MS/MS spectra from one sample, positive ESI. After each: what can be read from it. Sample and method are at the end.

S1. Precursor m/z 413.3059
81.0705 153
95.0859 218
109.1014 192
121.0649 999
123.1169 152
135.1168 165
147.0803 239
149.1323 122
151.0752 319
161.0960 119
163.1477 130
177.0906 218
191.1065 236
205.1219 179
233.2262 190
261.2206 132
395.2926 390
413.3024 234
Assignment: Fragments with one fitting formula: 135.1168 C10H15+, 121.0649 C8H9O+, 109.1014 C8H13+, 95.0859 C7H11+, 81.0705 C6H9+. Observed at 7.5 min.

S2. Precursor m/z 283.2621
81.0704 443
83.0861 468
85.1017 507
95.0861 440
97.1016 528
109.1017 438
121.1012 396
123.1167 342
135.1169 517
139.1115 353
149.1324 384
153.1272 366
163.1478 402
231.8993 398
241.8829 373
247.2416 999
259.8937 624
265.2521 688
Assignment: Fragments with one fitting formula: 97.1016 C7H13+, 95.0861 C7H11+, 85.1017 C6H13+, 83.0861 C6H11+, 81.0704 C6H9+. Observed at 7.5 min.

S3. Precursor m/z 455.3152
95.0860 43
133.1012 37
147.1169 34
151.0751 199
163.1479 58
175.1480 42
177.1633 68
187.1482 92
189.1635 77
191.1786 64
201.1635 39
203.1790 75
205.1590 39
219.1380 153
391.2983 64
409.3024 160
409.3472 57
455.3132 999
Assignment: Fragments with one fitting formula: 163.1479 C12H19+, 147.1169 C11H15+, 133.1012 C10H13+, 95.0860 C7H11+. Observed at 7.6 min.

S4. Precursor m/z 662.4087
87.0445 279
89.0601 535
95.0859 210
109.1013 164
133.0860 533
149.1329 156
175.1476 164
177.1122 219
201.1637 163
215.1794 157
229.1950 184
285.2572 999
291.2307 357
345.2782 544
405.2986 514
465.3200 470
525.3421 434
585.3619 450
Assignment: Fragments with one fitting formula: 133.0860 C6H13O3+, 109.1013 C8H13+, 95.0859 C7H11+, 89.0601 C4H9O2+, 87.0445 C4H7O2+. Observed at 7.6 min.

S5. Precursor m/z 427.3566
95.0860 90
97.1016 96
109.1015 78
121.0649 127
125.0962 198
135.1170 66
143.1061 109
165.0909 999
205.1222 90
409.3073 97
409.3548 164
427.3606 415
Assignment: Fragments with one fitting formula: 125.0962 C8H13O+, 121.0649 C8H9O+, 109.1015 C8H13+, 97.1016 C7H13+, 95.0860 C7H11+. Observed at 7.6 min.

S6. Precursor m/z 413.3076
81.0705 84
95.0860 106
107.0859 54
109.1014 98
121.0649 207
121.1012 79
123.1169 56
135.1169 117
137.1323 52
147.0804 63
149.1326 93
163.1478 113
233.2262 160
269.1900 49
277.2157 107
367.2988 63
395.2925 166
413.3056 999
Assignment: Fragments with one fitting formula: 163.1478 C12H19+, 135.1169 C10H15+, 121.0649 C8H9O+, 109.1014 C8H13+, 95.0860 C7H11+. Observed at 7.6 min.

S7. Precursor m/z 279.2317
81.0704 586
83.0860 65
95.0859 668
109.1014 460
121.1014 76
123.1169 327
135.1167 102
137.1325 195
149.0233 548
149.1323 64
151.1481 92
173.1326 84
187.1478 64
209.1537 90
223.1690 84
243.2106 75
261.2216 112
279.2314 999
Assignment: Fragments with one fitting formula: 137.1325 C10H17+, 123.1169 C9H15+, 109.1014 C8H13+, 95.0859 C7H11+, 81.0704 C6H9+. Observed at 7.6 min.

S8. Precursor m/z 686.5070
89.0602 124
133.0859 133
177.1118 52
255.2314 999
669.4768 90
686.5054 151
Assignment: Fragments with one fitting formula: 133.0859 C6H13O3+, 89.0602 C4H9O2+. Observed at 7.6 min.

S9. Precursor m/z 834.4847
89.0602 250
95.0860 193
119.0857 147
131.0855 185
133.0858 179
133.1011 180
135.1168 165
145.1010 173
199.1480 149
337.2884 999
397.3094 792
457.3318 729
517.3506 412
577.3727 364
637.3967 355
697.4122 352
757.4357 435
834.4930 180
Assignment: Fragments with one fitting formula: 133.1011 C10H13+, 133.0858 C6H13O3+, 131.0855 C10H11+, 95.0860 C7H11+, 89.0602 C4H9O2+. Observed at 7.6 min.

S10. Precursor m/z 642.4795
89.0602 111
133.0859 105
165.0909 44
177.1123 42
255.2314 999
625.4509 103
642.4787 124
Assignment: Fragments with one fitting formula: 133.0859 C6H13O3+, 89.0602 C4H9O2+. Observed at 7.7 min.

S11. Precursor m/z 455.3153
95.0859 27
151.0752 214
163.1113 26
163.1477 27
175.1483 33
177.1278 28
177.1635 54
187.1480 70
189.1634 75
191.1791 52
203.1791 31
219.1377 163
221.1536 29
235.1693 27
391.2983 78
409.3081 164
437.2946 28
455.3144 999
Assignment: Fragments with one fitting formula: 163.1477 C12H19+, 95.0859 C7H11+. Observed at 7.7 min.

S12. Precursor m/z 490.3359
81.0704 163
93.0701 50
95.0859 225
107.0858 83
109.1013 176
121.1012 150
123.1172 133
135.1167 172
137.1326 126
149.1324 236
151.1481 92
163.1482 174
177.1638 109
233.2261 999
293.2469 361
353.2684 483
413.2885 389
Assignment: Fragments with one fitting formula: 163.1482 C12H19+, 149.1324 C11H17+, 135.1167 C10H15+, 109.1013 C8H13+, 95.0859 C7H11+. Observed at 7.7 min.

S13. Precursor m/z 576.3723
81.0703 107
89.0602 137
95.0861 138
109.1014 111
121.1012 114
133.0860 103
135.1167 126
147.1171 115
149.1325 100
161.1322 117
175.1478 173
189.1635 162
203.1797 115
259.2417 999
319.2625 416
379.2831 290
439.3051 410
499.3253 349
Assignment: Fragments with one fitting formula: 161.1322 C12H17+, 147.1171 C11H15+, 135.1167 C10H15+, 95.0861 C7H11+, 89.0602 C4H9O2+. Observed at 7.7 min.

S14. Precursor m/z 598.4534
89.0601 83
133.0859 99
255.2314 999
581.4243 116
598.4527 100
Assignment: Fragments with one fitting formula: 133.0859 C6H13O3+, 89.0601 C4H9O2+. Observed at 7.7 min.

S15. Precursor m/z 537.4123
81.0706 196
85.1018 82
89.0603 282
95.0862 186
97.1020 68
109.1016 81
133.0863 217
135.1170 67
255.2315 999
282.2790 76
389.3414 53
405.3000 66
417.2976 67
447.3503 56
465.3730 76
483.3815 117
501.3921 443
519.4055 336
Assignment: Fragments with one fitting formula: 133.0863 C6H13O3+, 109.1016 C8H13+, 95.0862 C7H11+, 89.0603 C4H9O2+, 85.1018 C6H13+. Observed at 7.7 min.

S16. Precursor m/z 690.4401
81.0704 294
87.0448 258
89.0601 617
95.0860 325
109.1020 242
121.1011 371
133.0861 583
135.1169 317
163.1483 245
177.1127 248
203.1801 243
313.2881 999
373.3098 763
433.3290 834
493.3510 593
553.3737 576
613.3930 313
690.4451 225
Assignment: Fragments with one fitting formula: 135.1169 C10H15+, 133.0861 C6H13O3+, 121.1011 C9H13+, 95.0860 C7H11+, 89.0601 C4H9O2+. Observed at 7.7 min.

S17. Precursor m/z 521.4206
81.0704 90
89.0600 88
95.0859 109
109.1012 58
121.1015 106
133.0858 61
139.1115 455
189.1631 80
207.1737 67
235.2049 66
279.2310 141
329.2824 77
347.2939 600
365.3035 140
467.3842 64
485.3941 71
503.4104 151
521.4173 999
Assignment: Fragments with one fitting formula: 139.1115 C9H15O+, 121.1015 C9H13+, 95.0859 C7H11+, 89.0600 C4H9O2+, 81.0704 C6H9+. Observed at 7.7 min.

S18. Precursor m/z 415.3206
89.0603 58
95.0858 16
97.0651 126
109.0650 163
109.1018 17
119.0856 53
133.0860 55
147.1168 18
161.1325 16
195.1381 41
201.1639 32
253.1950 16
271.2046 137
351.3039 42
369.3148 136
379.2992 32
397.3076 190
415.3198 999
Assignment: Fragments with one fitting formula: 133.0860 C6H13O3+, 119.0856 C9H11+, 109.0650 C7H9O+, 97.0651 C6H9O+, 89.0603 C4H9O2+. Observed at 7.7 min.

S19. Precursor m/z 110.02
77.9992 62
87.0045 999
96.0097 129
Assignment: Probably not a sample metabolite as such: magnesium adduct ion, MgC2H4N3O+. (p = 0.92). Observed at 7.7 min.

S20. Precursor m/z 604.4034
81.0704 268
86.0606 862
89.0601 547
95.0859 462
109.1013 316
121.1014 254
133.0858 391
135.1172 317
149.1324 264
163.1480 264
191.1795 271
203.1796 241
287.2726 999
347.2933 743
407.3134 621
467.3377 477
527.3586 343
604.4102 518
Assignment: Fragments with one fitting formula: 135.1172 C10H15+, 133.0858 C6H13O3+, 95.0859 C7H11+, 89.0601 C4H9O2+, 86.0606 C4H8NO+. Observed at 7.8 min.

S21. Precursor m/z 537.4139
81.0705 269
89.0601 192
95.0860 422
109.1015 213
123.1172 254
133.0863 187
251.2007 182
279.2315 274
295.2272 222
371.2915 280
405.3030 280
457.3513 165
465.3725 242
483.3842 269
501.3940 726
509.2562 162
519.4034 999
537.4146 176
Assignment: Fragments with one fitting formula: 123.1172 C9H15+, 109.1015 C8H13+, 95.0860 C7H11+, 89.0601 C4H9O2+, 81.0705 C6H9+. Observed at 7.8 min.

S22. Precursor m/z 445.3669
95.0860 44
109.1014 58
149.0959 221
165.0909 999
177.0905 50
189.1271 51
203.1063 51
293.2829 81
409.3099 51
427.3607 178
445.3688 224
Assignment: Fragments with one fitting formula: 149.0959 C10H13O+, 109.1014 C8H13+. Observed at 7.8 min.

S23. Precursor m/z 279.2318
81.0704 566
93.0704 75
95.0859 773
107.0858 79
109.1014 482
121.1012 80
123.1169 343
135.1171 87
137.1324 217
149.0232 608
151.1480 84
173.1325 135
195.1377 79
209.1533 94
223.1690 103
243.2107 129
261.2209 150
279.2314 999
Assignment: Fragments with one fitting formula: 137.1324 C10H17+, 123.1169 C9H15+, 109.1014 C8H13+, 95.0859 C7H11+, 81.0704 C6H9+. Observed at 7.8 min.

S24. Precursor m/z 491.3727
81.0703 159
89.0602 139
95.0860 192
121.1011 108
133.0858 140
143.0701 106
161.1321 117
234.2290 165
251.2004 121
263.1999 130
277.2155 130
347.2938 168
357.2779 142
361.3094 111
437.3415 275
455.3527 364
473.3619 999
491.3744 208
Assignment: Fragments with one fitting formula: 161.1321 C12H17+, 133.0858 C6H13O3+, 95.0860 C7H11+, 89.0602 C4H9O2+, 81.0703 C6H9+. Observed at 7.8 min.

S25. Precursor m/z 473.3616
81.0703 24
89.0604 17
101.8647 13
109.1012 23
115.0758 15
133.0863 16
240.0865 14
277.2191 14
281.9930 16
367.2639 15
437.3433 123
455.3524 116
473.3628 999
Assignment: Fragments with one fitting formula: 133.0863 C6H13O3+, 115.0758 C6H11O2+, 109.1012 C8H13+, 89.0604 C4H9O2+, 81.0703 C6H9+. Observed at 7.9 min.

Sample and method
Source: Homo sapiens
Mass spectrometer: Q Exactive
Material: feces
Method: Q Exactive
Study: AMG SeedGrant
